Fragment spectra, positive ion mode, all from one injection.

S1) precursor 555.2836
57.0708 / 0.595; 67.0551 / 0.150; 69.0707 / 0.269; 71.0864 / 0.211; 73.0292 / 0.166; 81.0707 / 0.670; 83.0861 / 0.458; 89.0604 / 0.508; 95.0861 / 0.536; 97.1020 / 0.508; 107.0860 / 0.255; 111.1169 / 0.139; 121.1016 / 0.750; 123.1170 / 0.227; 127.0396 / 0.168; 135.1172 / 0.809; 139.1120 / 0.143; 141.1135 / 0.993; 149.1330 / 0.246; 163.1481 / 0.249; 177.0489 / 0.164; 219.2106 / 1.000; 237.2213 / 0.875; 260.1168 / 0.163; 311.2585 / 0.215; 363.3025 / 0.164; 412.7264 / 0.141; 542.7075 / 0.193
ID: Tentative composition C25H47O11S+. (p = 0.58).
Fragment ions: m/z 57.0708 C4H9+ | m/z 67.0551 C5H7+ | m/z 69.0707 C5H9+ | m/z 71.0864 C5H11+ | m/z 73.0292 C3H5O2+ | m/z 81.0707 C6H9+ | m/z 83.0861 C6H11+ | m/z 89.0604 C4H9O2+ | m/z 95.0861 C7H11+ | m/z 97.1020 C7H13+ | m/z 107.0860 C8H11+ | m/z 111.1169 C8H15+ | m/z 127.0396 C6H7O3+ | m/z 139.1120 C9H15O+ | m/z 149.1330 C11H17+ | m/z 163.1481 C12H19+

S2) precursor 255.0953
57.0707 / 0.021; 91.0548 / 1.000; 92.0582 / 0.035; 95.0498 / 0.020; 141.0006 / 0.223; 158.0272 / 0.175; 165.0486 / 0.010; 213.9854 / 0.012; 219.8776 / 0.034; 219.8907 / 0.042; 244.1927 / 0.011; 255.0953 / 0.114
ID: Candidate ion formulas, none certain: C15H15N2S+ (36% of fragment height). Low-mass fragments fit 91.0548 C7H7+.

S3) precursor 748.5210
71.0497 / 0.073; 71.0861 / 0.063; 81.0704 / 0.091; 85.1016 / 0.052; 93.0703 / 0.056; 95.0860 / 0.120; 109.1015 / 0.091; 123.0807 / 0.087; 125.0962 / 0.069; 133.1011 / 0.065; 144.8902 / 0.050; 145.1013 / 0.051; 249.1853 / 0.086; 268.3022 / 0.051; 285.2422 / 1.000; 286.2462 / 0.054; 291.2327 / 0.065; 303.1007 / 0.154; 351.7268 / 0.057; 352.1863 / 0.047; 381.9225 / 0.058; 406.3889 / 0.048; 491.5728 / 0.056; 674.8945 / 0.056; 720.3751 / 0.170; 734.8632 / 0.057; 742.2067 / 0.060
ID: Low-mass fragments fit 123.0807 C8H11O+, 109.1015 C8H13+, 95.0860 C7H11+, 93.0703 C7H9+, 85.1016 C6H13+, 81.0704 C6H9+, 71.0861 C5H11+, 71.0497 C4H7O+.

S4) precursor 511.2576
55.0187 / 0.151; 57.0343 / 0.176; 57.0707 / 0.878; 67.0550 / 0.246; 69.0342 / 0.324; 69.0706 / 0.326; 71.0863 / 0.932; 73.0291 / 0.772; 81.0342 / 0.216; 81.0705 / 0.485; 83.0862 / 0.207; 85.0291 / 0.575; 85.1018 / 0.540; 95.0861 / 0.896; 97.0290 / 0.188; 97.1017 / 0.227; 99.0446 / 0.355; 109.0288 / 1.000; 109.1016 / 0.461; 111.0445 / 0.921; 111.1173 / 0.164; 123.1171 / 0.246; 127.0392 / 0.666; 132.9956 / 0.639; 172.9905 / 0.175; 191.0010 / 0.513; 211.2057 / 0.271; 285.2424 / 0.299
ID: A weak lead: SQMG 14:0, C23H44O11S, [M+H-H2O]+. (p = 0.50).
Fragment ions: m/z 55.0187 C3H3O+ | m/z 57.0343 C3H5O+ | m/z 57.0707 C4H9+ | m/z 67.0550 C5H7+ | m/z 69.0342 C4H5O+ | m/z 69.0706 C5H9+ | m/z 71.0863 C5H11+ | m/z 73.0291 C3H5O2+ | m/z 81.0342 C5H5O+ | m/z 81.0705 C6H9+ | m/z 83.0862 C6H11+ | m/z 85.0291 C4H5O2+ | m/z 85.1018 C6H13+ | m/z 95.0861 C7H11+ | m/z 97.0290 C5H5O2+ | m/z 97.1017 C7H13+ | m/z 99.0446 C5H7O2+ | m/z 109.0288 C6H5O2+ | m/z 109.1016 C8H13+ | m/z 111.0445 C6H7O2+ | m/z 111.1173 C8H15+ | m/z 127.0392 C6H7O3+ | m/z 132.9956 C4H5O3S+ | m/z 172.9905 C6H5O4S+ | m/z 191.0010 C6H7O5S+

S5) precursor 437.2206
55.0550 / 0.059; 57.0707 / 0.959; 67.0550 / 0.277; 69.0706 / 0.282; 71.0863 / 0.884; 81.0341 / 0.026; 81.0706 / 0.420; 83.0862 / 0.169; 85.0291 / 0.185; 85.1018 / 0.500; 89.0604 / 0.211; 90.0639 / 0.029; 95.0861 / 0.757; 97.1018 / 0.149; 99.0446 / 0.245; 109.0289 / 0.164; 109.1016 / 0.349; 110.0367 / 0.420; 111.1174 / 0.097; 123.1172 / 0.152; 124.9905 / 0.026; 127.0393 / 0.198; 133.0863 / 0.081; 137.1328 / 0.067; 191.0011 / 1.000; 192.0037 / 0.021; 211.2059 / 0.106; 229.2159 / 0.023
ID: Low-mass fragments fit 137.1328 C10H17+, 133.0863 C6H13O3+, 127.0393 C6H7O3+, 111.1174 C8H15+, 109.1016 C8H13+, 109.0289 C6H5O2+, 99.0446 C5H7O2+, 97.1018 C7H13+, 95.0861 C7H11+, 89.0604 C4H9O2+, 85.1018 C6H13+, 85.0291 C4H5O2+, 83.0862 C6H11+, 81.0706 C6H9+, 71.0863 C5H11+, 69.0706 C5H9+, 67.0550 C5H7+, 55.0550 C4H7+.

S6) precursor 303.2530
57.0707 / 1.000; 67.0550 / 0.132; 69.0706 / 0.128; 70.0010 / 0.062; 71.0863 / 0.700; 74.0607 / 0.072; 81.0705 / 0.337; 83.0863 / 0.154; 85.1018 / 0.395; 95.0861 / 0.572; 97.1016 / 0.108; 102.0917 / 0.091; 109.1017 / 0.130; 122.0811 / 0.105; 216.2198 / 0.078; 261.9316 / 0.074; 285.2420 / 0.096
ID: C17H35O4+; most likely C17H34O4 as [M+H]+. No structure assigned. Class: Glycerolipids. (p = 0.95).
Fragment ions: m/z 57.0707 C4H9+ | m/z 67.0550 C5H7+ | m/z 69.0706 C5H9+ | m/z 71.0863 C5H11+ | m/z 81.0705 C6H9+ | m/z 83.0863 C6H11+ | m/z 85.1018 C6H13+ | m/z 95.0861 C7H11+ | m/z 97.1016 C7H13+ | m/z 109.1017 C8H13+

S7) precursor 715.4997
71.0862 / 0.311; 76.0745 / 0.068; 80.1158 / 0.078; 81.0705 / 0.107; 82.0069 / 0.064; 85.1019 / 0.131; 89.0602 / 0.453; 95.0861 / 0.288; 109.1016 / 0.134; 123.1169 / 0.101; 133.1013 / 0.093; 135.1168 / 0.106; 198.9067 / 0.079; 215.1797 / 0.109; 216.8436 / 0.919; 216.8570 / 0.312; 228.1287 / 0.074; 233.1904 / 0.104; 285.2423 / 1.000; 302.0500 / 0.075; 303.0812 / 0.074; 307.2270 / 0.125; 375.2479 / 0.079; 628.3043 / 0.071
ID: Low-mass fragments fit 109.1016 C8H13+, 95.0861 C7H11+, 89.0602 C4H9O2+, 85.1019 C6H13+, 81.0705 C6H9+, 71.0862 C5H11+.

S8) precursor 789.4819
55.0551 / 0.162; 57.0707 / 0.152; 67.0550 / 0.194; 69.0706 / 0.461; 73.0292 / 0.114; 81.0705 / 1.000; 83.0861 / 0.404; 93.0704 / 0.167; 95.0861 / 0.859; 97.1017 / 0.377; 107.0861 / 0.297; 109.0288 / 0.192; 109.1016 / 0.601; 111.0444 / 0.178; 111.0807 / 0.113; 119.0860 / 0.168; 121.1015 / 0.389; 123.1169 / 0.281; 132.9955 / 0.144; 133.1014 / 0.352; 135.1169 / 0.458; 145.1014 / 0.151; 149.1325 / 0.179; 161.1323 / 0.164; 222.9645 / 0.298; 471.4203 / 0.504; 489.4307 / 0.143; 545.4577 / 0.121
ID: Low-mass fragments fit 119.0860 C9H11+, 111.0807 C7H11O+, 111.0444 C6H7O2+, 109.1016 C8H13+, 109.0288 C6H5O2+, 107.0861 C8H11+, 97.1017 C7H13+, 95.0861 C7H11+, 93.0704 C7H9+, 83.0861 C6H11+, 81.0705 C6H9+, 73.0292 C3H5O2+, 69.0706 C5H9+, 67.0550 C5H7+.

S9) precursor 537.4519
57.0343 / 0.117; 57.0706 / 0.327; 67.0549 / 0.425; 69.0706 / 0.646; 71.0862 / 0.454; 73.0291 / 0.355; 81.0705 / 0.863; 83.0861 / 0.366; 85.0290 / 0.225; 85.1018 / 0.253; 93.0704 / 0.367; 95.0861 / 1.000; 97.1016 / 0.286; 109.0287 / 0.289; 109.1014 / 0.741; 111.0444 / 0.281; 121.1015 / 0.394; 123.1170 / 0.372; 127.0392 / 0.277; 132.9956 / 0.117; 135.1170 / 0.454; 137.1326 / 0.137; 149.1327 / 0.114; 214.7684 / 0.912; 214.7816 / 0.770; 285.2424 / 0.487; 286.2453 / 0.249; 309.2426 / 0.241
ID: Tentative composition C33H61O5+. This ion alone may not settle the call. (p = 0.68).
Fragment ions: m/z 57.0343 C3H5O+ | m/z 57.0706 C4H9+ | m/z 67.0549 C5H7+ | m/z 69.0706 C5H9+ | m/z 71.0862 C5H11+ | m/z 73.0291 C3H5O2+ | m/z 81.0705 C6H9+ | m/z 83.0861 C6H11+ | m/z 85.0290 C4H5O2+ | m/z 85.1018 C6H13+ | m/z 93.0704 C7H9+ | m/z 95.0861 C7H11+ | m/z 97.1016 C7H13+ | m/z 109.0287 C6H5O2+ | m/z 109.1014 C8H13+ | m/z 111.0444 C6H7O2+ | m/z 127.0392 C6H7O3+ | m/z 137.1326 C10H17+ | m/z 149.1327 C11H17+

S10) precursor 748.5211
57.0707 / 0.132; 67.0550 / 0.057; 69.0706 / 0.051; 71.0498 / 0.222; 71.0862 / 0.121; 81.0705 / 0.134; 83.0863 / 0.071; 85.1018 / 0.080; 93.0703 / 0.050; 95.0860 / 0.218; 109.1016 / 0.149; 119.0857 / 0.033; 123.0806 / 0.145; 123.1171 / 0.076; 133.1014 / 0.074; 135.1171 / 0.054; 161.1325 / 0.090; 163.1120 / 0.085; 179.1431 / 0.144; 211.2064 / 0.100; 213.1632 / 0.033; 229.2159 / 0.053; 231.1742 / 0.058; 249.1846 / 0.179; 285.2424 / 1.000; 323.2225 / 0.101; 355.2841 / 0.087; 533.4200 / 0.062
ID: Low-mass fragments fit 109.1016 C8H13+, 95.0860 C7H11+, 85.1018 C6H13+, 83.0863 C6H11+, 81.0705 C6H9+, 71.0862 C5H11+, 71.0498 C4H7O+, 69.0706 C5H9+, 67.0550 C5H7+.

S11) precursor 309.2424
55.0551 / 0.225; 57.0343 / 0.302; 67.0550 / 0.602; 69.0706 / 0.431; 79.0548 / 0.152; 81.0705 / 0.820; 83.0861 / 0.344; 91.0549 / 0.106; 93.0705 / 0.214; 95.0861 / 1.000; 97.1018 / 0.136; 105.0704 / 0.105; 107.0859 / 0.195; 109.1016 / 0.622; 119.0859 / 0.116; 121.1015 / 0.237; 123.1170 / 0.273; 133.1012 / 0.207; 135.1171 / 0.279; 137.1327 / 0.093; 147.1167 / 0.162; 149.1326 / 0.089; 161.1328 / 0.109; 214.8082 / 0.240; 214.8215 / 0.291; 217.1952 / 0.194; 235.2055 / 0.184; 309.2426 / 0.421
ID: A weak lead: MG 16:2, C19H34O4, [M+H-H2O]+. (p = 0.57).
Fragment ions: m/z 55.0551 C4H7+ | m/z 57.0343 C3H5O+ | m/z 67.0550 C5H7+ | m/z 69.0706 C5H9+ | m/z 79.0548 C6H7+ | m/z 81.0705 C6H9+ | m/z 83.0861 C6H11+ | m/z 91.0549 C7H7+ | m/z 93.0705 C7H9+ | m/z 95.0861 C7H11+ | m/z 97.1018 C7H13+ | m/z 105.0704 C8H9+ | m/z 107.0859 C8H11+ | m/z 109.1016 C8H13+ | m/z 119.0859 C9H11+ | m/z 133.1012 C10H13+ | m/z 137.1327 C10H17+ | m/z 147.1167 C11H15+ | m/z 149.1326 C11H17+ | m/z 161.1328 C12H17+ | m/z 309.2426 precursor

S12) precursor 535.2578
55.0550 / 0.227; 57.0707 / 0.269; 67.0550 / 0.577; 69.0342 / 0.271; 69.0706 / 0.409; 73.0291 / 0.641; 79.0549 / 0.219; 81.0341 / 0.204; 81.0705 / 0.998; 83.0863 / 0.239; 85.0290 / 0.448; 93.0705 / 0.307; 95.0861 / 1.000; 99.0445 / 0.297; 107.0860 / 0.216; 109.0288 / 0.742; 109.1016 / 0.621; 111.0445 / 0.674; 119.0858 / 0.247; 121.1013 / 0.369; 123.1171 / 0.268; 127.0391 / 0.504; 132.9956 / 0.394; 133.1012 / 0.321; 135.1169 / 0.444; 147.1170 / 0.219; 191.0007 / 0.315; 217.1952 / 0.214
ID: Low-mass fragments fit 119.0858 C9H11+, 111.0445 C6H7O2+, 109.1016 C8H13+, 109.0288 C6H5O2+, 107.0860 C8H11+, 99.0445 C5H7O2+, 95.0861 C7H11+, 93.0705 C7H9+, 85.0290 C4H5O2+, 83.0863 C6H11+, 81.0705 C6H9+, 81.0341 C5H5O+, 79.0549 C6H7+, 73.0291 C3H5O2+, 69.0706 C5H9+, 69.0342 C4H5O+, 67.0550 C5H7+, 57.0707 C4H9+.

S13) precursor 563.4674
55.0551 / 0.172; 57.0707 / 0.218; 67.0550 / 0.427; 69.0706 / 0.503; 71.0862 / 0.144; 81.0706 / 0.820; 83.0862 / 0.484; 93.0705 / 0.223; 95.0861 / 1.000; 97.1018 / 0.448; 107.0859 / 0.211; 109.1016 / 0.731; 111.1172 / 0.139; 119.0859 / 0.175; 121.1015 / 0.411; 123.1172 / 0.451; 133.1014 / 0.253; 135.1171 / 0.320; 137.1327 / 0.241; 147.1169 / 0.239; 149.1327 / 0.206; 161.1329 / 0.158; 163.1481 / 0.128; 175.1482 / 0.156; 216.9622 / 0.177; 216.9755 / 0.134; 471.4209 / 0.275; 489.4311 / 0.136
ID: Tentative composition C35H63O5+. (p = 0.79).
Fragment ions: m/z 55.0551 C4H7+ | m/z 57.0707 C4H9+ | m/z 67.0550 C5H7+ | m/z 69.0706 C5H9+ | m/z 71.0862 C5H11+ | m/z 81.0706 C6H9+ | m/z 83.0862 C6H11+ | m/z 93.0705 C7H9+ | m/z 95.0861 C7H11+ | m/z 97.1018 C7H13+ | m/z 107.0859 C8H11+ | m/z 109.1016 C8H13+ | m/z 111.1172 C8H15+ | m/z 119.0859 C9H11+ | m/z 133.1014 C10H13+ | m/z 137.1327 C10H17+ | m/z 147.1169 C11H15+ | m/z 149.1327 C11H17+ | m/z 161.1329 C12H17+ | m/z 163.1481 C12H19+ | m/z 175.1482 C13H19+ | m/z 471.4209 C32H55O2+

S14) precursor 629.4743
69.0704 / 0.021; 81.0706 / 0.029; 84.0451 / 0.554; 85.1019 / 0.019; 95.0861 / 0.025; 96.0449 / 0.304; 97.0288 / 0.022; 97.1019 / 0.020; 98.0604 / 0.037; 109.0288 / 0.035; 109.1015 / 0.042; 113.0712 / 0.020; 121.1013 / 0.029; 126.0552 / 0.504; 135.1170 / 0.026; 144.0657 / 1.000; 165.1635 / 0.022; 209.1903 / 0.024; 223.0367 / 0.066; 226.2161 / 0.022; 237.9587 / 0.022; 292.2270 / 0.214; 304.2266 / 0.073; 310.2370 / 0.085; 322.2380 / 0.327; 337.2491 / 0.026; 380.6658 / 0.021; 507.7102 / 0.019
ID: Low-mass fragments fit 126.0552 C6H8NO2+, 96.0449 C5H6NO+, 84.0451 C4H6NO+.

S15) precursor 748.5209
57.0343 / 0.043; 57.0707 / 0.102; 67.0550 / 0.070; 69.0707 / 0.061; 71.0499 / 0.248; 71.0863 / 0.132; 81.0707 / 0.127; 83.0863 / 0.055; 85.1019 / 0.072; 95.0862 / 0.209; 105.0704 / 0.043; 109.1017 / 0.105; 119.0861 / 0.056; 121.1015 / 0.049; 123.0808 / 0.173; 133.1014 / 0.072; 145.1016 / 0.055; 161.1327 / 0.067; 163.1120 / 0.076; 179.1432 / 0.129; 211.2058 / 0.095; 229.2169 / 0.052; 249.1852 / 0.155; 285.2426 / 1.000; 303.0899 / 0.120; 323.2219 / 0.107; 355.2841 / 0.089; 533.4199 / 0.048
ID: Low-mass fragments fit 145.1016 C11H13+, 123.0808 C8H11O+, 119.0861 C9H11+, 109.1017 C8H13+, 95.0862 C7H11+, 85.1019 C6H13+, 83.0863 C6H11+, 81.0707 C6H9+, 71.0863 C5H11+, 71.0499 C4H7O+, 69.0707 C5H9+, 67.0550 C5H7+.

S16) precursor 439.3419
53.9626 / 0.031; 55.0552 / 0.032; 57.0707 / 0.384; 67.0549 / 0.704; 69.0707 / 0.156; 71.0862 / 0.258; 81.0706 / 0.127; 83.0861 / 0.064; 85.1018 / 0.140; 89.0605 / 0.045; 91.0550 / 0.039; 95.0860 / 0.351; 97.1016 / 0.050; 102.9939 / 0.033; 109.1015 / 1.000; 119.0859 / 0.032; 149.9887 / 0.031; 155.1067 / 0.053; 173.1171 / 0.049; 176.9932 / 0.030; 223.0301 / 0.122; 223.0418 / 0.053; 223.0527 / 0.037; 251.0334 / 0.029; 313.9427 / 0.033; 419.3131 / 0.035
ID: Tentative composition C26H47O5+. (p = 0.59).
Fragment ions: m/z 57.0707 C4H9+ | m/z 67.0549 C5H7+ | m/z 69.0707 C5H9+ | m/z 71.0862 C5H11+ | m/z 81.0706 C6H9+ | m/z 83.0861 C6H11+ | m/z 85.1018 C6H13+ | m/z 95.0860 C7H11+ | m/z 97.1016 C7H13+ | m/z 109.1015 C8H13+ | m/z 155.1067 C9H15O2+

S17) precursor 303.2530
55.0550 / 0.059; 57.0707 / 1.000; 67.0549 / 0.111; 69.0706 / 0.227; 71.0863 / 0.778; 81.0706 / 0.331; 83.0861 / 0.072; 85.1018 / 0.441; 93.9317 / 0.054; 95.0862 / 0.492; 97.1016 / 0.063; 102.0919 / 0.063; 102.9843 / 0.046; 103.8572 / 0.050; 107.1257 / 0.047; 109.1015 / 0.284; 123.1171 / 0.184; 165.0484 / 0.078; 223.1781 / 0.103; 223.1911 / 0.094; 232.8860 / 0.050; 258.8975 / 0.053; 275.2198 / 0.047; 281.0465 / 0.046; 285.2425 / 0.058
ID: A weak lead: MG 14:0, C17H34O4, [M+H]+. (p = 0.54).
Fragment ions: m/z 55.0550 C4H7+ | m/z 57.0707 C4H9+ | m/z 67.0549 C5H7+ | m/z 69.0706 C5H9+ | m/z 71.0863 C5H11+ | m/z 81.0706 C6H9+ | m/z 83.0861 C6H11+ | m/z 85.1018 C6H13+ | m/z 95.0862 C7H11+ | m/z 97.1016 C7H13+ | m/z 109.1015 C8H13+

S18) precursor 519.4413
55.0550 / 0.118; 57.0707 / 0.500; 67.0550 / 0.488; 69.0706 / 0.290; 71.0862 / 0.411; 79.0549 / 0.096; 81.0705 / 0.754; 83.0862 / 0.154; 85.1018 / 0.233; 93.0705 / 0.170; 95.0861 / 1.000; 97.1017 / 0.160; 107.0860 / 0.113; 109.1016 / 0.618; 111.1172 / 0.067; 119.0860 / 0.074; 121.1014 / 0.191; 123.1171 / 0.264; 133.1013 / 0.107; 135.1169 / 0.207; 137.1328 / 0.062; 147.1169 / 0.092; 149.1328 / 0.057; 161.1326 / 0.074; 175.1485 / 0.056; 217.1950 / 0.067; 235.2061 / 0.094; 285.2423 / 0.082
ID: Tentative composition C33H59O4+.
Fragment ions: m/z 55.0550 C4H7+ | m/z 57.0707 C4H9+ | m/z 67.0550 C5H7+ | m/z 69.0706 C5H9+ | m/z 71.0862 C5H11+ | m/z 79.0549 C6H7+ | m/z 81.0705 C6H9+ | m/z 83.0862 C6H11+ | m/z 85.1018 C6H13+ | m/z 93.0705 C7H9+ | m/z 95.0861 C7H11+ | m/z 97.1017 C7H13+ | m/z 107.0860 C8H11+ | m/z 109.1016 C8H13+ | m/z 111.1172 C8H15+ | m/z 119.0860 C9H11+ | m/z 133.1013 C10H13+ | m/z 137.1328 C10H17+ | m/z 147.1169 C11H15+ | m/z 149.1328 C11H17+ | m/z 161.1326 C12H17+ | m/z 175.1485 C13H19+ | m/z 235.2061 C16H27O+

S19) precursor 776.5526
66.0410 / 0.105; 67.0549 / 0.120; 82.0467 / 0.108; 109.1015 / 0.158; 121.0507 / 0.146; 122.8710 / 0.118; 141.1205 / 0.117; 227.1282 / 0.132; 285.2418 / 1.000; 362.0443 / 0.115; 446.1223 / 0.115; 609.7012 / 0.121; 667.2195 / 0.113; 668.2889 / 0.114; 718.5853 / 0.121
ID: Low-mass fragments fit 109.1015 C8H13+, 67.0549 C5H7+.
